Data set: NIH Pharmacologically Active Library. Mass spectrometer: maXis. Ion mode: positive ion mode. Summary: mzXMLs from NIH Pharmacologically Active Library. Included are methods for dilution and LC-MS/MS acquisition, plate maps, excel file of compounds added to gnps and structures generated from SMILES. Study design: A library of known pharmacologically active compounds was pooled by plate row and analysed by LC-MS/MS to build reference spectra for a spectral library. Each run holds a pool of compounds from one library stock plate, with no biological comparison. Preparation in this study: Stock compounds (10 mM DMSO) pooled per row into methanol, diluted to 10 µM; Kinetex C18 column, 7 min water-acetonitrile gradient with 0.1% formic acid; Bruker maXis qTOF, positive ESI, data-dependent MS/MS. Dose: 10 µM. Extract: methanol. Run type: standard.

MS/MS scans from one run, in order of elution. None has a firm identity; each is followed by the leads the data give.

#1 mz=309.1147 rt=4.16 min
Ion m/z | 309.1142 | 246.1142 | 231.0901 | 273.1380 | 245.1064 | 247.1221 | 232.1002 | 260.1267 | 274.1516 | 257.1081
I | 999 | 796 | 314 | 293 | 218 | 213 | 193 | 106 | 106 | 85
Neutral losses: HCl to 273.1380. Tentative composition C19H18ClN2+. Estimated probability 0.59.
Chance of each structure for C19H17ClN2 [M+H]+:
6-(2-chloroethyl)-5,11-dimethylpyrido[4,3-b]carbazole, Cc1c2cnccc2c(C)c2c1c1ccccc1n2CCCl (0.21)
6-chloro-1-(4-methylphenyl)-2-propylindole-3-carbonitrile, CCCc1c(C#N)c2ccc(Cl)cc2n1-c1ccc(C)cc1 (0.04)
2-(2-chloroethyl)-3-phenyl-4,5-dihydrobenzo[g]indazole, ClCCn1nc2c(c1-c1ccccc1)CCc1ccccc1-2 (0.03)
something else (0.72)

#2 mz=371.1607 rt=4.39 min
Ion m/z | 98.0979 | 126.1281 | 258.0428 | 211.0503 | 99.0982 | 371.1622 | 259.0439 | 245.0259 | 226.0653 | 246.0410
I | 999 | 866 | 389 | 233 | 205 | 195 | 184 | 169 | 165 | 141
Tentative composition C21H27N2S2+. Estimated probability 0.81.

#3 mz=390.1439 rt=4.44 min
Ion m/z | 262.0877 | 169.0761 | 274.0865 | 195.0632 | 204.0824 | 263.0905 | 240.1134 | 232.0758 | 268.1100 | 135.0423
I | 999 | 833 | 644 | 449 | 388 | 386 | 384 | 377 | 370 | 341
Tentatively Tadalafil, CN1CC(=O)N2C(Cc3c([nH]c4ccccc34)C2c2ccc3c(c2)OCO3)C1=O or a related isomer (C22H19N3O4, [M+H]+). Likely class: Indoles and derivatives. Estimated probability 0.69.
Chance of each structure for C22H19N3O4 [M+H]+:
Tadalafil, CN1CC(=O)N2C(Cc3c([nH]c4ccccc34)C2c2ccc3c(c2)OCO3)C1=O (0.69)
CN1CC(=O)N2C(Cc3c(cc4ccccn34)C2c2ccc3c(c2)OCO3)C1=O (0.06)
CC1NC(=O)C2Cc3c([nH]c4ccccc34)C(c3ccc4c(c3)OCO4)N2C1=O (0.05)
something else (0.20)

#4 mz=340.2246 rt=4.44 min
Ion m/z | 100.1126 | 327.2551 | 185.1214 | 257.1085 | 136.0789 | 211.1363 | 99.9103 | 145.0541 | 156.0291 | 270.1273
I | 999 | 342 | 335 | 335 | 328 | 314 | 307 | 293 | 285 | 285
Composition C20H31NNaO2+; not identified further. This ion alone may not settle the call. Much of the strong signal is not assigned to this ion.

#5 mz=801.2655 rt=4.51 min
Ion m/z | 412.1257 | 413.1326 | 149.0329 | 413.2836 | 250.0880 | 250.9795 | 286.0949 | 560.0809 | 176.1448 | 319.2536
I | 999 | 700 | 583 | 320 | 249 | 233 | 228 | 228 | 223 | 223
Likely Tadalafil, CN1CC(=O)N2C(Cc3c([nH]c4ccccc34)C2c2ccc3c(c2)OCO3)C1=O or a close isomer (C22H19N3O4, [2M+Na]+). Likely class: Indoles and derivatives. This ion alone may not settle the call. Estimated probability 0.74.

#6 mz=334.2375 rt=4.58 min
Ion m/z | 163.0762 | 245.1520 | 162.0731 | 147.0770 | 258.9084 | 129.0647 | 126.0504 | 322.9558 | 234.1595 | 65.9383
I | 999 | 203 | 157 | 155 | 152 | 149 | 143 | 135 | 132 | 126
Tentative composition C20H32NO3+. Much of the strong signal is not assigned to this ion.

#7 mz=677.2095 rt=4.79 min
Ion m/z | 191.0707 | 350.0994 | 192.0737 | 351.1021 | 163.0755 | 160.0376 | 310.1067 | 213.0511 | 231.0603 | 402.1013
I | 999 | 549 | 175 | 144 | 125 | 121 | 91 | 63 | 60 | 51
Tentatively tranilast, COc1ccc(C=CC(=O)Nc2ccccc2C(=O)O)cc1OC (C18H17NO5, [2M+Na]+). This ion alone may not settle the call. Estimated probability 0.54.

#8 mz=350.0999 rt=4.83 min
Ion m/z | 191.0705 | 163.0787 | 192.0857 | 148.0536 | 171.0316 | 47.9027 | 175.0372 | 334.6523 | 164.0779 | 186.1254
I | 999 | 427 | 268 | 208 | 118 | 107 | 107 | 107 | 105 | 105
Tentative composition C18H17NNaO5+. This scan alone may not settle the call.

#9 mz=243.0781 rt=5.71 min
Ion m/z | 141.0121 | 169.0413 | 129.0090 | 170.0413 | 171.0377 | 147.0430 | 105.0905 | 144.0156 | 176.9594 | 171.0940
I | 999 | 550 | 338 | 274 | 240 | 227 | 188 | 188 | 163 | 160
Tentative composition C12H16ClO3+. Much of the strong signal is not assigned to this ion.

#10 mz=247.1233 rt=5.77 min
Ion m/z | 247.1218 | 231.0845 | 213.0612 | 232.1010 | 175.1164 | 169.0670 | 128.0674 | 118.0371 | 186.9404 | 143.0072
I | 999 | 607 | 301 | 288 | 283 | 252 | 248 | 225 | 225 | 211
Composition C17H15N2+; not identified further. This scan alone may not settle the call. Much of the strong signal is not assigned to this ion.

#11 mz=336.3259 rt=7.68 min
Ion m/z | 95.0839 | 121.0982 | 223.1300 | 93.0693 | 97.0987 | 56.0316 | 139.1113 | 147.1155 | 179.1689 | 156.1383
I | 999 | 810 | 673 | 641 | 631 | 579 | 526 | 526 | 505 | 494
Tentative composition C22H42NO+. The call may need more than this one scan. Much of the strong signal is not assigned to this ion.

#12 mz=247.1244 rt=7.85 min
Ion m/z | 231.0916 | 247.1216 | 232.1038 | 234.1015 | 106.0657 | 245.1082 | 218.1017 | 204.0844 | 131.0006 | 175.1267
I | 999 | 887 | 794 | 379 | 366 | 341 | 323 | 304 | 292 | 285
Ion C17H15N2+, likely [M+H]+ of C17H14N2; structure open. Much of the strong signal is not assigned to this ion.

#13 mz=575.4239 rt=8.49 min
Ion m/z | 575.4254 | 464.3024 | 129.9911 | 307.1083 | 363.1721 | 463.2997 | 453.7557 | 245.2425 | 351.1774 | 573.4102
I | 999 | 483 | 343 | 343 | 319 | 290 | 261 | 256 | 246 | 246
Tentative composition C33H60NaO6+. This scan alone may not settle the call.
